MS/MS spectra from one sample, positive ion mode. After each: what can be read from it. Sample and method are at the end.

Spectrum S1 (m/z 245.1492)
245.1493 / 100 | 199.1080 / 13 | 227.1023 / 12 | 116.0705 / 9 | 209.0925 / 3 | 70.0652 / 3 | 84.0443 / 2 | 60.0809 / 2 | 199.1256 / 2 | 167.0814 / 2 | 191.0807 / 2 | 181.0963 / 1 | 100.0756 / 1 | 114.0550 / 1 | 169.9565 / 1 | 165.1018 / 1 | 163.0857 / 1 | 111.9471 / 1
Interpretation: Best ion formula, uncertain: C11H21N2O4+. Retention 3.4 min.
Peak assignments: m/z 60.0809 C3H10N+ | m/z 70.0652 C4H8N+ | m/z 84.0443 C4H6NO+ | m/z 100.0756 C5H10NO+ | m/z 114.0550 C5H8NO2+ | m/z 116.0705 C5H10NO2+ | m/z 163.0857 C9H11N2O+ loss of C2H10O3 | m/z 165.1018 C9H13N2O+ loss of C2H8O3 | m/z 167.0814 C8H11N2O2+ loss of C3H10O2 | m/z 181.0963 C9H13N2O2+ loss of C2H8O2 | m/z 199.1080 C9H15N2O3+ loss of C2H6O | m/z 245.1493 precursor

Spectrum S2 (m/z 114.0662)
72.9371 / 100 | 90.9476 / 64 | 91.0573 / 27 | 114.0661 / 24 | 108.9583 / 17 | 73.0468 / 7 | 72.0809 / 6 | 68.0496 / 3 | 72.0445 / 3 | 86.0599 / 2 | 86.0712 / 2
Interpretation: The ion is C4H8N3O+. A better scan would help confirm this. Much of the strong signal is not assigned to this ion. Retention 3.4 min.

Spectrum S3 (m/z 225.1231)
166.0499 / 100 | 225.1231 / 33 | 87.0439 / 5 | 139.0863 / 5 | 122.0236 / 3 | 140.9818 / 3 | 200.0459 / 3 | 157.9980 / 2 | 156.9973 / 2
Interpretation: Likely formula C11H17N2O3 ([M]+, ion C11H17N2O3+). Class: Pyridines and derivatives. Retention 3.5 min.
Peak assignments: m/z 87.0439 C4H7O2+ | m/z 139.0863 C7H11N2O+ loss of C4H6O2 | m/z 166.0499 C8H8NO3+ loss of C3H9N | m/z 225.1231 precursor
Candidates for C11H17N2O3 [M]+, with the chance of each: C[N+](C)(C)CCOC(=O)c1cccnc1O (in silico) 0.23 | something else 0.77

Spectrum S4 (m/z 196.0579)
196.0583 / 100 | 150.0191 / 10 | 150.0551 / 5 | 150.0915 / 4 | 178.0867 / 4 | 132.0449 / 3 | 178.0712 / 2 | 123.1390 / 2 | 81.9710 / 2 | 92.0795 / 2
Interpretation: The ion is C7H11NNaO4+. Another ion of the same compound would help confirm this. Retention 3.5 min.

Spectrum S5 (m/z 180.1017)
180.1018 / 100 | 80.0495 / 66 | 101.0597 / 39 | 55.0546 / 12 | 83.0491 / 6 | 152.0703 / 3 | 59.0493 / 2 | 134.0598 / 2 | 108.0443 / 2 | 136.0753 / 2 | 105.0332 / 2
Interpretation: Likely carboxybutylpyridinium, O=C(O)CCCC[n+]1ccccc1 (C10H14NO2, [M]+). Retention 3.5 min.
Peak assignments: m/z 55.0546 C4H7+ | m/z 80.0495 C5H6N+ | m/z 83.0491 C5H7O+ loss of C5H7NO | m/z 101.0597 C5H9O2+ loss of C5H5N | m/z 152.0703 C8H10NO2+ loss of C2H4 | m/z 180.1018 precursor
Candidates for C10H14NO2 [M]+, with the chance of each: carboxybutylpyridinium, O=C(O)CCCC[n+]1ccccc1 0.75 | something else 0.25

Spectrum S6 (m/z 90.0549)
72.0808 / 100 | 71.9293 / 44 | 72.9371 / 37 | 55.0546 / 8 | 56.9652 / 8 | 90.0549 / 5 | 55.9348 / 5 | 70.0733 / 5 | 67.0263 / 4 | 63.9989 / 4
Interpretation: Best ion formula, uncertain: C3H8NO2+. Much of the strong signal is not assigned to this ion. Retention 3.5 min.

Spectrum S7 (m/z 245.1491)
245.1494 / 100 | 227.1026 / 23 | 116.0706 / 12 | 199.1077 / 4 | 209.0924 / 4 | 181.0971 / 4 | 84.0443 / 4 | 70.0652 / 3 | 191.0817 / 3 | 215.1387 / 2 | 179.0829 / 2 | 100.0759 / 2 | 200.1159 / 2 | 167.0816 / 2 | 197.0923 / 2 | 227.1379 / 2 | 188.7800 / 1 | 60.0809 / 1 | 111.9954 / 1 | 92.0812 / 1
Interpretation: Best ion formula, uncertain: C11H21N2O4+. Retention 3.6 min.

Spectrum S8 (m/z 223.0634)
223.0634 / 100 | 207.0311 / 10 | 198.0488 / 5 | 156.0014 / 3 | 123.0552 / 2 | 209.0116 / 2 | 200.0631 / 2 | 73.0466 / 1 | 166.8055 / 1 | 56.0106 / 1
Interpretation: Likely siloxane background ion. Retention 3.5 min.

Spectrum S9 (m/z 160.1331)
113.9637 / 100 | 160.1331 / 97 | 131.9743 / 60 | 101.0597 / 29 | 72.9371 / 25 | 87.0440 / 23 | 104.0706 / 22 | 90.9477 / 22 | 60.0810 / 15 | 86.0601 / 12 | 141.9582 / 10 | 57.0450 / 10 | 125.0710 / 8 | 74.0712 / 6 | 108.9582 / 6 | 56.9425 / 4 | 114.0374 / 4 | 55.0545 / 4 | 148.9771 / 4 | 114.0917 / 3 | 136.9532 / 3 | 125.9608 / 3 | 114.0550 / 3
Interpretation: Best ion formula, uncertain: C8H18NO2+. Retention 3.5 min.

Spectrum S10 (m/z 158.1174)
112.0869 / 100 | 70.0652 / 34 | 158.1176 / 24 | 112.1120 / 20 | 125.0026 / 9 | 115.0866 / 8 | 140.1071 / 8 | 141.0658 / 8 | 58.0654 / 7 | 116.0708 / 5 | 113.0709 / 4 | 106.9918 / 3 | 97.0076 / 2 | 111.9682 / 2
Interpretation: Likely formula C8H15NO2 ([M+H]+, ion C8H16NO2+). Retention 3.5 min.

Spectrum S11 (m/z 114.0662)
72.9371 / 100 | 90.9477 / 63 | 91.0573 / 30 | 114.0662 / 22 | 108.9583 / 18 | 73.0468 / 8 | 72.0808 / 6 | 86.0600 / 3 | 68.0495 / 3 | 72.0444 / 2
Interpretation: The ion is C4H8N3O+. A better scan would help confirm this. Much of the strong signal is not assigned to this ion. Retention 3.6 min.

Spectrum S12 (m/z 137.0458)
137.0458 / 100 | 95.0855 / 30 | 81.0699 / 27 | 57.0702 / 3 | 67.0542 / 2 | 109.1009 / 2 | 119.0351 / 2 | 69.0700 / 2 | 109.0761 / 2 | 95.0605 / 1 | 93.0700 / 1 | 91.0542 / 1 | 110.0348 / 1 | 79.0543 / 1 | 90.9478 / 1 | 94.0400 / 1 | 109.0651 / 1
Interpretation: Likely formula C5H4N4O ([M+H]+, ion C5H5N4O+). Retention 3.4 min.

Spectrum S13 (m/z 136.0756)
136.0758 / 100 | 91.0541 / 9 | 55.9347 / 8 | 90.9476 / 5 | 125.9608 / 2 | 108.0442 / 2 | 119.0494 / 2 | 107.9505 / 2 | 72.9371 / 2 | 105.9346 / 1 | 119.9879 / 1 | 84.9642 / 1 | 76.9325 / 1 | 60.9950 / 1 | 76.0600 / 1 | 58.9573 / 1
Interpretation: Best ion formula, uncertain: C8H10NO+. A better scan would help confirm this. Retention 3.4 min.

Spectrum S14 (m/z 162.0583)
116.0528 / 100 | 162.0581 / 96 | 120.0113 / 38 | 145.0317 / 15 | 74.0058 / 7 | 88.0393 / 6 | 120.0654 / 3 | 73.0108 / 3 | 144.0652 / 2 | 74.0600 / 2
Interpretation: Tentatively S-allyl-L-cysteine, C=CCSCC(N)C(=O)O (C6H11NO2S, [M+H]+). Class: Carboxylic acids and derivatives. Retention 3.5 min.
Peak assignments: m/z 74.0058 C2H4NS+ loss of C4H8O2 | m/z 88.0393 C3H6NO2+ loss of C3H6S | m/z 116.0528 C5H10NS+ loss of CH2O2 | m/z 120.0113 C3H6NO2S+ loss of C3H6 | m/z 145.0317 C6H9O2S+ loss of NH3 | m/z 162.0581 precursor
Candidates for C6H11NO2S [M+H]+, with the chance of each: S-allyl-L-cysteine, C=CCSCC(N)C(=O)O 0.58 | 6-methylthiomorpholine-3-carboxylic acid, CC1CNC(C(=O)O)CS1 0.05 | 5-methylthiomorpholine-3-carboxylic acid, CC1CSCC(C(=O)O)N1 0.03 | something else 0.34

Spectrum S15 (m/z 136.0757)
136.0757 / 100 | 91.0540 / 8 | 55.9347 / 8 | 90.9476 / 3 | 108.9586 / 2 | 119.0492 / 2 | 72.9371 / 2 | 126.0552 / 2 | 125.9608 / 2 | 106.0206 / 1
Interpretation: Best ion formula, uncertain: C8H10NO+. Retention 3.6 min.

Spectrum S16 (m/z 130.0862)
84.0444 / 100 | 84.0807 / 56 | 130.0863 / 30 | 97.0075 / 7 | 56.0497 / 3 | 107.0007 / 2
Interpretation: Tentatively Pipecolic acid, O=C(O)C1CCCCN1 (C6H11NO2, [M+H]+). Class: Carboxylic acids and derivatives. Retention 3.4 min.
Peak assignments: m/z 84.0444 C4H6NO+ loss of C2H6O | m/z 84.0807 C5H10N+ loss of CH2O2 | m/z 130.0863 precursor
Candidates for C6H11NO2 [M+H]+, with the chance of each: Pipecolic acid, O=C(O)C1CCCCN1 0.68 | something else 0.32

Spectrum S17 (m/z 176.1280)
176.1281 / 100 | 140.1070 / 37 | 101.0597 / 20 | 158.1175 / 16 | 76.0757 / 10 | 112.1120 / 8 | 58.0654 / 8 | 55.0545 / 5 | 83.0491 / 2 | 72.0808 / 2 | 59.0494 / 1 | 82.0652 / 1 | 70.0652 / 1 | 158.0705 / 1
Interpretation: Tentatively 5-(2-hydroxypropylamino)pentanoic acid, CC(O)CNCCCCC(=O)O (C8H17NO3, [M+H]+). Retention 3.5 min.
Peak assignments: m/z 55.0545 C4H7+ | m/z 58.0654 C3H8N+ | m/z 72.0808 C4H10N+ | m/z 76.0757 C3H10NO+ | m/z 83.0491 C5H7O+ loss of C3H11NO2 | m/z 101.0597 C5H9O2+ loss of C3H9NO | m/z 112.1120 C7H14N+ loss of CH2O2 + H2O | m/z 140.1070 C8H14NO+ loss of 2 H2O | m/z 158.1175 C8H16NO2+ loss of H2O | m/z 176.1281 precursor
Candidates for C8H17NO3 [M+H]+, with the chance of each: 5-(2-hydroxypropylamino)pentanoic acid, CC(O)CNCCCCC(=O)O 0.65 | something else 0.35

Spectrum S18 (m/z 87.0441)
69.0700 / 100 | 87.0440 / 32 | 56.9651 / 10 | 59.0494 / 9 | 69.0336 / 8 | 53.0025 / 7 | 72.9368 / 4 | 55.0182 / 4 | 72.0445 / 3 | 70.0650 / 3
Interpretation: The ion is C4H7O2+. A better scan would help confirm this. Much of the strong signal is not assigned to this ion. Retention 3.6 min.

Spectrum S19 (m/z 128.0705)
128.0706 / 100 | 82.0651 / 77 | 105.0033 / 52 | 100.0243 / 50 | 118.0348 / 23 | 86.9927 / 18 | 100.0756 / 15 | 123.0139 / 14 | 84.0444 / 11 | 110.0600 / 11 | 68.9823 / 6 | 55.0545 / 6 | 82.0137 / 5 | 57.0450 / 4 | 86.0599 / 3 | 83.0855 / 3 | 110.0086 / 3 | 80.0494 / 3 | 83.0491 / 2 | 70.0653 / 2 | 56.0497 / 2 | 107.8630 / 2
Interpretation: The ion is C6H10NO2+. Retention 3.6 min.

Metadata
Sample origin: Homo sapiens
Method: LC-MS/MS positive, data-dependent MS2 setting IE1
Extract: wet
Treatment: omnivore diet
Material: stool
Dataset: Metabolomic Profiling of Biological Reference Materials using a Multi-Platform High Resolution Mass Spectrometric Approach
Tags: Metabolomics, Biofluid
MassIVE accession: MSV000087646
